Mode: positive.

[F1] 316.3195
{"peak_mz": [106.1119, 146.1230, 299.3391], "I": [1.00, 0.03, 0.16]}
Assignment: Ion formula probably C19H42NO2+. A better scan would help confirm this. Some main peaks are unassigned, so the spectrum may be mixed. It comes off at 11.2 min.

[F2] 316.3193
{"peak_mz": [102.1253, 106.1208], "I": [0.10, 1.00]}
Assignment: Ion formula probably C19H42NO2+. A better scan would help confirm this. Some main peaks are unassigned, so the spectrum may be mixed. It comes off at 11.2 min.

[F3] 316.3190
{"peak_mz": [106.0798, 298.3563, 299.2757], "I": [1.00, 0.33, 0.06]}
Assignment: Ion formula probably C19H42NO2+. A better scan would help confirm this. Some main peaks are unassigned, so the spectrum may be mixed. It comes off at 11.1 min.

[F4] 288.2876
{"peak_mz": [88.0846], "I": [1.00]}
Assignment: Ion formula probably C17H38NO2+. A better scan would help confirm this. Some main peaks are unassigned, so the spectrum may be mixed. It comes off at 11.0 min.

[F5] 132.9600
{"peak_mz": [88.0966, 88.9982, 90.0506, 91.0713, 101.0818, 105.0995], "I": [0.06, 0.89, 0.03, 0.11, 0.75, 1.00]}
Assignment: Reads as inorganic or metal-containing ion. A better scan would help confirm this. (p = 0.78). It comes off at 11.1 min.

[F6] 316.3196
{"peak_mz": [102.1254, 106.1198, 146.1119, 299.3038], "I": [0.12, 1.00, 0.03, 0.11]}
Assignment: Ion formula probably C19H42NO2+. A better scan would help confirm this. Some main peaks are unassigned, so the spectrum may be mixed. It comes off at 11.3 min.

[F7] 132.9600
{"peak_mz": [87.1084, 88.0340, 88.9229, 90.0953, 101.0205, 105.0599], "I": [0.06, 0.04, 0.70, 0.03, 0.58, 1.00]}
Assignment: Reads as inorganic or metal-containing ion. A better scan would help confirm this. (p = 0.78). It comes off at 11.0 min.

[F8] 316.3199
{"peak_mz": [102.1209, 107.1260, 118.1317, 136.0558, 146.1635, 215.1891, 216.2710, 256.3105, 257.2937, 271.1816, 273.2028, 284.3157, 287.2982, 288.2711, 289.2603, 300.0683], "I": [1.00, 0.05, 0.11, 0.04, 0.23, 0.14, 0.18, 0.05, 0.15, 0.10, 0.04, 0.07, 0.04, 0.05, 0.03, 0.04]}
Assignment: Ion formula probably C19H42NO2+. A better scan would help confirm this. Some main peaks are unassigned, so the spectrum may be mixed. It comes off at 11.3 min.

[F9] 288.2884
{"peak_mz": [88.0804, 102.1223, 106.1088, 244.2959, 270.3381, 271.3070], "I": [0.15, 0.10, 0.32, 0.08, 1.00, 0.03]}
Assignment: Ion formula probably C17H38NO2+. A better scan would help confirm this. Some main peaks are unassigned, so the spectrum may be mixed. It comes off at 11.2 min.

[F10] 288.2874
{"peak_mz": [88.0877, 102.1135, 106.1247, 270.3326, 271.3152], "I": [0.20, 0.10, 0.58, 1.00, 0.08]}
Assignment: Ion formula probably C17H38NO2+. A better scan would help confirm this. Some main peaks are unassigned, so the spectrum may be mixed. It comes off at 11.0 min.

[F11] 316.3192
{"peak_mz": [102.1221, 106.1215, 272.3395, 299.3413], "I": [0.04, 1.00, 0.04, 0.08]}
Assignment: Ion formula probably C19H42NO2+. A better scan would help confirm this. Some main peaks are unassigned, so the spectrum may be mixed. It comes off at 11.2 min.

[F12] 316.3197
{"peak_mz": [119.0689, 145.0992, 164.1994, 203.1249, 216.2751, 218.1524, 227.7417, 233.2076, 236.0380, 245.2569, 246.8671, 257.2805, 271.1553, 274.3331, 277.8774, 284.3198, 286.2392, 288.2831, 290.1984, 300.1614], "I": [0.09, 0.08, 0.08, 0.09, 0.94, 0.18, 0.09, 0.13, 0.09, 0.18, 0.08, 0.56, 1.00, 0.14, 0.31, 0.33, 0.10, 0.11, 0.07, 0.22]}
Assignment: Ion formula probably C19H42NO2+. A better scan would help confirm this. Some main peaks are unassigned, so the spectrum may be mixed. It comes off at 11.2 min.

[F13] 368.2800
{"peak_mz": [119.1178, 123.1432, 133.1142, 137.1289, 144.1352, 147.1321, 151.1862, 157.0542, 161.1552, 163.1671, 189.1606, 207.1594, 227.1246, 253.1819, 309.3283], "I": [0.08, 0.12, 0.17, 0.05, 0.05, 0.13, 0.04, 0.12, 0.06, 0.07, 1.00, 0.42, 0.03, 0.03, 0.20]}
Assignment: Ion formula probably C21H38NO4+. Some main peaks are unassigned, so the spectrum may be mixed. It comes off at 11.1 min.

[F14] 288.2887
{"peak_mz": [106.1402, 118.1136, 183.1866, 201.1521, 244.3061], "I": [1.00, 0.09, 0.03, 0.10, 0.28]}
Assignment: Ion formula probably C17H38NO2+. A better scan would help confirm this. Some main peaks are unassigned, so the spectrum may be mixed. It comes off at 11.3 min.

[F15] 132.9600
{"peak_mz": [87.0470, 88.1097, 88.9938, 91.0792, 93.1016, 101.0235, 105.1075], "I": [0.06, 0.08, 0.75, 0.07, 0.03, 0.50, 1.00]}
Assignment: Reads as inorganic or metal-containing ion. A better scan would help confirm this. (p = 0.78). It comes off at 11.0 min.

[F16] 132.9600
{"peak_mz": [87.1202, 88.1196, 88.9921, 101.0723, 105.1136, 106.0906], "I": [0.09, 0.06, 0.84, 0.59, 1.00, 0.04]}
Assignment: Reads as inorganic or metal-containing ion. A better scan would help confirm this. (p = 0.78). It comes off at 11.0 min.

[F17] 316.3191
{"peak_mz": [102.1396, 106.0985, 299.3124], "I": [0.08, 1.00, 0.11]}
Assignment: Ion formula probably C19H42NO2+. A better scan would help confirm this. Some main peaks are unassigned, so the spectrum may be mixed. It comes off at 11.2 min.

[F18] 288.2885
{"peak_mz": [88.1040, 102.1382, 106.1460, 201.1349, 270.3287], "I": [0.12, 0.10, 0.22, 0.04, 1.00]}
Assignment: Ion formula probably C17H38NO2+. A better scan would help confirm this. Some main peaks are unassigned, so the spectrum may be mixed. It comes off at 11.3 min.

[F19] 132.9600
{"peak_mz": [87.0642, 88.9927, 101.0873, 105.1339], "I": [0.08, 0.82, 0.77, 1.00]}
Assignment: Reads as inorganic or metal-containing ion. A better scan would help confirm this. (p = 0.78). It comes off at 11.0 min.

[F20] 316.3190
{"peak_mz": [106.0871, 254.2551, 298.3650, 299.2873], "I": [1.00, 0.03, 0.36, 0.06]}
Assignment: Ion formula probably C19H42NO2+. A better scan would help confirm this. (p = 0.63). It comes off at 11.1 min.

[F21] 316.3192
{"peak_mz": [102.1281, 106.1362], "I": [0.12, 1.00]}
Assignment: Ion formula probably C19H42NO2+. A better scan would help confirm this. Some main peaks are unassigned, so the spectrum may be mixed. It comes off at 11.2 min.

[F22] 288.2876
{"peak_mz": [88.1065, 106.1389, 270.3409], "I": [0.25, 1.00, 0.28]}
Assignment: Ion formula probably C17H38NO2+. A better scan would help confirm this. Some main peaks are unassigned, so the spectrum may be mixed. It comes off at 11.0 min.

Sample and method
Sample origin: Homo sapiens
MS platform: LTQ Orbitrap Velos (Thermo Scientific)
Preparation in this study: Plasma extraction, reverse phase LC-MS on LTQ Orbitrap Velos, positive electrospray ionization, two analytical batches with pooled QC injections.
This injection: material: maternal plasma
Data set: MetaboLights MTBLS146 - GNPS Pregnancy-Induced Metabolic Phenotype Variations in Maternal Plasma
